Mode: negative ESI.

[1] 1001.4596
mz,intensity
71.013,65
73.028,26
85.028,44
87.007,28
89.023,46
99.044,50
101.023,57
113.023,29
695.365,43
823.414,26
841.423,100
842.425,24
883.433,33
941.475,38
Tentative composition C45H66ClN12O12-. Estimated probability 0.59. Collision energy 27.5.
Fragment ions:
  113.023: C3H3N3O2-•

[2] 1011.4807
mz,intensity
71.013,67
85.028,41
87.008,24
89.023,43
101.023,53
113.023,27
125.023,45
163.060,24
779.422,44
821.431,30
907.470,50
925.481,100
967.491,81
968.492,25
Precursor loses CO2 to 967.491, C3H2O3 to 925.481. Collision energy 27.5.

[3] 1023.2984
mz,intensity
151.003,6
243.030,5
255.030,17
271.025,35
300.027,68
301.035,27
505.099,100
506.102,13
Tentative composition C46H55O26-. Estimated probability 0.51. Collision energy 27.5.
Fragment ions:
  243.030: C13H7O5-
  300.027: C15H8O7-•
  301.035: C15H9O7-
  505.099: C23H21O13-

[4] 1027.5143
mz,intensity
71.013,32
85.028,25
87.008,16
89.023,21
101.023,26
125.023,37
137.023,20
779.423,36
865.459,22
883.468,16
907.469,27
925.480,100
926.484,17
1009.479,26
Tentative composition C51H79O21-. Estimated probability 0.59. Collision energy 27.5.
Fragment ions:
  125.023: C6H5O3-
  137.023: C7H5O3-
  779.423: C41H63O14-
  865.459: C45H69O16- (C6H10O5 lost)
  883.468: C45H71O17- (C6H8O4 lost)
  907.469: C47H71O17- (C4H8O4 lost)
  925.480: C47H73O18- (C4H6O3 lost)

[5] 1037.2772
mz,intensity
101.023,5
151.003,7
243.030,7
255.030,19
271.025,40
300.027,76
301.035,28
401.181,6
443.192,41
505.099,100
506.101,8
C46H53O27-; most likely C46H54O27 as [M-H]-. No structure assigned. Estimated probability 0.77. Collision energy 27.5.
Fragment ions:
  243.030: C13H7O5-
  300.027: C15H8O7-•
  301.035: C15H9O7-
  401.181: C19H29O9-
  443.192: C21H31O10-
  505.099: C23H21O13-

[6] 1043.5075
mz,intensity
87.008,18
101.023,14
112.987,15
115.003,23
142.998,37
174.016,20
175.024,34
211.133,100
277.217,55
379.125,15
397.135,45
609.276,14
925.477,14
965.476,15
Tentative composition C51H79O22-. Estimated probability 0.79. Collision energy 27.5.
Fragment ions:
  142.998: C5H3O5-
  174.016: C6H6O6-•
  175.024: C6H7O6-
  211.133: C12H19O3-
  277.217: C18H29O2-
  379.125: C15H23O11-
  397.135: C15H25O12-
  609.276: C27H45O15-
  925.477: C47H73O18- (C4H6O4 lost)
  965.476: C49H73O19- (C2H6O3 lost)

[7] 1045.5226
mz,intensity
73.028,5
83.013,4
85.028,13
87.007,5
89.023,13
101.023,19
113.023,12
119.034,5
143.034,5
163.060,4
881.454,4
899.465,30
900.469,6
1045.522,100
Tentatively Aculeatiside A, CC1OC(OC2C(CO)OC(OC3CCC4(C)C(=CCC5C4CCC4(C)C5CC5OC6(CCC(C)(COC7OC(CO)C(O)C(O)C7O)O6)C(C)C54)C3)C(OC3OC(C)C(O)C(O)C3O)C2O)C(O)C(O)C1O or a related isomer (C51H82O22, [M-H]-). Collision energy 27.5.

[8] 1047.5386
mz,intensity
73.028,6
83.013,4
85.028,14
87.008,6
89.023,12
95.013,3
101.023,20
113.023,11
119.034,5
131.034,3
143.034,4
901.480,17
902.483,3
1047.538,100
C51H83O22-; most likely C51H84O22 as [M-H]-. No structure assigned. Collision energy 27.5.

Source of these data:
Organism listed for the study: Dioscorea bulbifera
MS platform: Q Exactive
Dataset: Reference metabolome of Dioscorea bulbifera, several tissues, redundant spectra removed
